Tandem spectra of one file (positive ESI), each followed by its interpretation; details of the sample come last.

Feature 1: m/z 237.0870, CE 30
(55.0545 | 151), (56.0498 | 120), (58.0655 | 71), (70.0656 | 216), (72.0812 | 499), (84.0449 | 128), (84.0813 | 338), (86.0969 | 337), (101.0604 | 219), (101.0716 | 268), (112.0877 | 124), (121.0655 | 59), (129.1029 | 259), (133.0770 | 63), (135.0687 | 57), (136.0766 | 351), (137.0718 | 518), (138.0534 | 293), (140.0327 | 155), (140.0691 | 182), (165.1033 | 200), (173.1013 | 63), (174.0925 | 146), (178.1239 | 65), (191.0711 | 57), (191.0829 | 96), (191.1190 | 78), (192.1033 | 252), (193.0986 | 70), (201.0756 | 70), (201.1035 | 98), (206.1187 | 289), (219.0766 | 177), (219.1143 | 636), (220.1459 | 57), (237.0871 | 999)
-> Ion formula probably C11H13N2O4+. This scan alone may not settle the call.

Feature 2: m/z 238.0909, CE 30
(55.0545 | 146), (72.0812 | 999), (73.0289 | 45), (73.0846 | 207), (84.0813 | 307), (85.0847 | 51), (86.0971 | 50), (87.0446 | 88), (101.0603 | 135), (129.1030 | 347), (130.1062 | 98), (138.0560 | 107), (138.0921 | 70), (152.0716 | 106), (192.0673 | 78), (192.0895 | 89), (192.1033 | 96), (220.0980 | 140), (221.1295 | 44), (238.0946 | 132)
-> Ion formula probably C11H13N2O4+. What was isolated is the M+1 isotope of that ion.

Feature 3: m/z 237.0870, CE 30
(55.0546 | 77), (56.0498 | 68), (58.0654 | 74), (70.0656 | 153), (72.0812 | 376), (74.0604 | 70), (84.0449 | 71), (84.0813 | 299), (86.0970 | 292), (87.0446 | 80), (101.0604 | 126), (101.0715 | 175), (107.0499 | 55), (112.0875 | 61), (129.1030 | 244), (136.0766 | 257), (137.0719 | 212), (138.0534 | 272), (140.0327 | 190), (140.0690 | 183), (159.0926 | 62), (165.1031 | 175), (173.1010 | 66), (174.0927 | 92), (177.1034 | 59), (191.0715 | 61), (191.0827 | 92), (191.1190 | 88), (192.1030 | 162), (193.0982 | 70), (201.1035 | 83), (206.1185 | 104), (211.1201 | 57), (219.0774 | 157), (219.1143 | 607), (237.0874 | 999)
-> Ion formula probably C11H13N2O4+. This scan alone may not settle the call.

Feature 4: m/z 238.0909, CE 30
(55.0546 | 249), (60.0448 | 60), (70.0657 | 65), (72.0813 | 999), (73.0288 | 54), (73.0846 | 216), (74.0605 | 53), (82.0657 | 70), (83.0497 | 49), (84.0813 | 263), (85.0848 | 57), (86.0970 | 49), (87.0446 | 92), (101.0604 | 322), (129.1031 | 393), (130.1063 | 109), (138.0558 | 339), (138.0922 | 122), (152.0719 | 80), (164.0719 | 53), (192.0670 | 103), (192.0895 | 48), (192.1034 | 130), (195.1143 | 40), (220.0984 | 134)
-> Ion formula probably C11H13N2O4+. What was isolated is the M+1 isotope of that ion.

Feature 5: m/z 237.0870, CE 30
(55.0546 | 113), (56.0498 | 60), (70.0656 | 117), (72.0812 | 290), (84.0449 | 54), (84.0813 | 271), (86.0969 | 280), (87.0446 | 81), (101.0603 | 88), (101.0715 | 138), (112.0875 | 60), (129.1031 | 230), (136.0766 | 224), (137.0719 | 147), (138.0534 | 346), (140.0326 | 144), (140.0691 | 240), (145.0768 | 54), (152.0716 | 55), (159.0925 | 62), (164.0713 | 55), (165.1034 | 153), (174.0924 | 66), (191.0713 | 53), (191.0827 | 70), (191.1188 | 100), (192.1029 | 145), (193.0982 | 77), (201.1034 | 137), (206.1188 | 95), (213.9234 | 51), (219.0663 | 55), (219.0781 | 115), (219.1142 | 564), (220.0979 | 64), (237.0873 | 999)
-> Ion formula probably C11H13N2O4+. This scan alone may not settle the call.

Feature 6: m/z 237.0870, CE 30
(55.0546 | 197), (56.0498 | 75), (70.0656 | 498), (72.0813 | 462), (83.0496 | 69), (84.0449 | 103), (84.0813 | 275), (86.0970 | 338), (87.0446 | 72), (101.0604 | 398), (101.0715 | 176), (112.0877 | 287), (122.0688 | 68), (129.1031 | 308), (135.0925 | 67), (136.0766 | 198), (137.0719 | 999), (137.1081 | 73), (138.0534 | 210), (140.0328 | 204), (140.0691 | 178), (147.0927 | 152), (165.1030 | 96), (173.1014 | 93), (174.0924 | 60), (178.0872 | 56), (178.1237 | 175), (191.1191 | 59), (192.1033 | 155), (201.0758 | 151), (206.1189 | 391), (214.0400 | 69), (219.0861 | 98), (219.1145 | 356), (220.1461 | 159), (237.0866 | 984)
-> Ion formula probably C11H13N2O4+. This scan alone may not settle the call.

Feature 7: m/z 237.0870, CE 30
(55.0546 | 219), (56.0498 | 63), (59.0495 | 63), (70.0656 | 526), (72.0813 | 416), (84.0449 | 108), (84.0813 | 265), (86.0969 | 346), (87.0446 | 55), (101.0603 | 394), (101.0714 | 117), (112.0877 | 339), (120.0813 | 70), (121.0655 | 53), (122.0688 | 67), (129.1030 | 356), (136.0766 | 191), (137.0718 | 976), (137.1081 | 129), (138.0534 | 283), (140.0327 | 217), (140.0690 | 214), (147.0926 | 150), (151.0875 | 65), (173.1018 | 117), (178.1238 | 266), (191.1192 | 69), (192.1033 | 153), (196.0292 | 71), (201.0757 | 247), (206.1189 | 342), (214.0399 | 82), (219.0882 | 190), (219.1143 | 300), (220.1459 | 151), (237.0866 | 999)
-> Ion formula probably C11H13N2O4+. This scan alone may not settle the call.

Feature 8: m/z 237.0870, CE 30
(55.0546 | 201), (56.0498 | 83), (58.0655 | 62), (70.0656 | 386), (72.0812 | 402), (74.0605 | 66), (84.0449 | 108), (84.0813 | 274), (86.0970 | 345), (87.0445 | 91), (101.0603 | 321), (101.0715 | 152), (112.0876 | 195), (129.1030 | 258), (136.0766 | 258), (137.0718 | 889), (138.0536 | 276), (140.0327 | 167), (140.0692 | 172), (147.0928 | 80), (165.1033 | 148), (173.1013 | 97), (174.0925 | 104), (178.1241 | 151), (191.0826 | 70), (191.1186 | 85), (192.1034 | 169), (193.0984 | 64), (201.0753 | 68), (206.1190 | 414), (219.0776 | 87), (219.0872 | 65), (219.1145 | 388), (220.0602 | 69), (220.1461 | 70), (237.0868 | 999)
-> Ion formula probably C11H13N2O4+. This scan alone may not settle the call.

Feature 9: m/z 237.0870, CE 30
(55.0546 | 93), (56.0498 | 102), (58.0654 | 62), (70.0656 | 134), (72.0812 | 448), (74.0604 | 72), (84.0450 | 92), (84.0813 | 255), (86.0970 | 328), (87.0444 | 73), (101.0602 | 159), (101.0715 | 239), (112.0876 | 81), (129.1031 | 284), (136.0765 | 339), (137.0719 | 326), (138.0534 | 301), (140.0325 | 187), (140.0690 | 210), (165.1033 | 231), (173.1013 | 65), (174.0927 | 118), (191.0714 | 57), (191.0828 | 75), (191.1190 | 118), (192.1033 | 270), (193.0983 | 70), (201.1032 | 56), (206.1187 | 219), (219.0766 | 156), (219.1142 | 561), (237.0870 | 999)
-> Ion formula probably C11H13N2O4+. This scan alone may not settle the call.

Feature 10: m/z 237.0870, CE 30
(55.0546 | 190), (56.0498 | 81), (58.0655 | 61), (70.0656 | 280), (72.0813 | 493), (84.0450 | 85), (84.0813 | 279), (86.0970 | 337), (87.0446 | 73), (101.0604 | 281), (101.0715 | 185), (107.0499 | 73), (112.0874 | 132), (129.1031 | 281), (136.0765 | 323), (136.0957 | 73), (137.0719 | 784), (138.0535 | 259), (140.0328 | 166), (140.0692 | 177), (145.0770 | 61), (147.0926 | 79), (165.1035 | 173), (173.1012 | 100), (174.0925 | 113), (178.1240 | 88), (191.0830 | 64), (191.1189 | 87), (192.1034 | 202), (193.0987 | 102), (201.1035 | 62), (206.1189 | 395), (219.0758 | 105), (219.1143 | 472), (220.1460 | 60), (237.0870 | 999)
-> Ion formula probably C11H13N2O4+. This scan alone may not settle the call.

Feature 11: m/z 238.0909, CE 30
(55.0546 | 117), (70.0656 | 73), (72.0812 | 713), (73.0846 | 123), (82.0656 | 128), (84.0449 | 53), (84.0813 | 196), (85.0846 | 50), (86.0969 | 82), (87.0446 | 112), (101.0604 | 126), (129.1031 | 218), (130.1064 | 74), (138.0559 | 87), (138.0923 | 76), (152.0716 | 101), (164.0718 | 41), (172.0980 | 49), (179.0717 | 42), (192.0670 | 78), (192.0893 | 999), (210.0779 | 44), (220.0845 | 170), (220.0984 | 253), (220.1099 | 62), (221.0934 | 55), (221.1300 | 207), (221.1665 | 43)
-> Ion formula probably C11H13N2O4+. What was isolated is the M+1 isotope of that ion.

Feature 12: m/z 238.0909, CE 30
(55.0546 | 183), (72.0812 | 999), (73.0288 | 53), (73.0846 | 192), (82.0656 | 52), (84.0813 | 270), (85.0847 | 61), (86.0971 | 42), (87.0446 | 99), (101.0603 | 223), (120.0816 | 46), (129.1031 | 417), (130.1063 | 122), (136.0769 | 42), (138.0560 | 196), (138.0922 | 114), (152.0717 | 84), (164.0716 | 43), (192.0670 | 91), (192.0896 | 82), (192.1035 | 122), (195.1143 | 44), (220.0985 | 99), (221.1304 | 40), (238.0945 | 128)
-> Ion formula probably C11H13N2O4+. What was isolated is the M+1 isotope of that ion.

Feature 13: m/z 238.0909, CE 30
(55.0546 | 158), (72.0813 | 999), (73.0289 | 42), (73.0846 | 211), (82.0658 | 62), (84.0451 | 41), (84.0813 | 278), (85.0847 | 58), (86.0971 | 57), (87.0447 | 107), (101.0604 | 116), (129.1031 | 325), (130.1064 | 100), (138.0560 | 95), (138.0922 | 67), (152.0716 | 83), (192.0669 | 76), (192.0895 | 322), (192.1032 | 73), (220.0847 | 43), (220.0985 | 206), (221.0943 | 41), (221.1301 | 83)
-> Ion formula probably C11H13N2O4+. What was isolated is the M+1 isotope of that ion.

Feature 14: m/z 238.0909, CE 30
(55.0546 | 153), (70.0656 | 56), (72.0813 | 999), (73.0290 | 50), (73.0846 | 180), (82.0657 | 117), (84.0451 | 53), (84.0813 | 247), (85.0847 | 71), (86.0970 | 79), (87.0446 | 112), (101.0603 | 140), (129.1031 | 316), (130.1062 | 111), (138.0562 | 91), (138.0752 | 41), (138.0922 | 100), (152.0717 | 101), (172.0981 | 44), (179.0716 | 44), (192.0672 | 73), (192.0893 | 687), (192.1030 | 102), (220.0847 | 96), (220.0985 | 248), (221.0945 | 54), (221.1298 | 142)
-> Ion formula probably C11H13N2O4+. What was isolated is the M+1 isotope of that ion.

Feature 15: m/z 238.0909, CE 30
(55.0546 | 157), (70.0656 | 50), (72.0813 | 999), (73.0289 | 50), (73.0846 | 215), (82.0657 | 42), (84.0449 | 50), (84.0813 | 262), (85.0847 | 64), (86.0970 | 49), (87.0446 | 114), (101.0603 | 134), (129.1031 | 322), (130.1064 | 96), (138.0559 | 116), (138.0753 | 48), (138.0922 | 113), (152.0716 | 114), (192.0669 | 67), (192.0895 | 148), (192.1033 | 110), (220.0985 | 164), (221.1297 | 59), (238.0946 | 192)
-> Ion formula probably C11H13N2O4+. What was isolated is the M+1 isotope of that ion.

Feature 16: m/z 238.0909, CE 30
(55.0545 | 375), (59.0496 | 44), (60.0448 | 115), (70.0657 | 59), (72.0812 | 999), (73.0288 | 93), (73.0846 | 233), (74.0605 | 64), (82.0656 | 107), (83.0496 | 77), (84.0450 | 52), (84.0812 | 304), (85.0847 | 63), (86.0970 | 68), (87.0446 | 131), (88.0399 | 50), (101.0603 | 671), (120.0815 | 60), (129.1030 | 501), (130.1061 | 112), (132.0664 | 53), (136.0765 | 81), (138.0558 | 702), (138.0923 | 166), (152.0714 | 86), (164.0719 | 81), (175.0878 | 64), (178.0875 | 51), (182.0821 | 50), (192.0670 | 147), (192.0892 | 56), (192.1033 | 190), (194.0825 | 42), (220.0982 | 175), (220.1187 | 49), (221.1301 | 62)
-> Ion formula probably C11H13N2O4+. What was isolated is the M+1 isotope of that ion.

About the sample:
Acquired on: Thermo Orbitrap Exploris 480
Preparation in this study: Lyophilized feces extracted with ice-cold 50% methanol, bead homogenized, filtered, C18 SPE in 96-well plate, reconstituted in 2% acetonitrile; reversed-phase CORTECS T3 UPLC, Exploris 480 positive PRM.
This injection: extract: 50% methanol, C18 solid phase extraction; clinical group: healthy control; material: feces; chromatography: Reversed phase; CORTECS UPLC T3 (50 x 2.1mm, 1.6um); sample source: Fecal sample
Dataset: Fast Targeted Metabolomics for Analyzing Metabolic Diversity of Bacterial Indole Derivatives - fecal samples
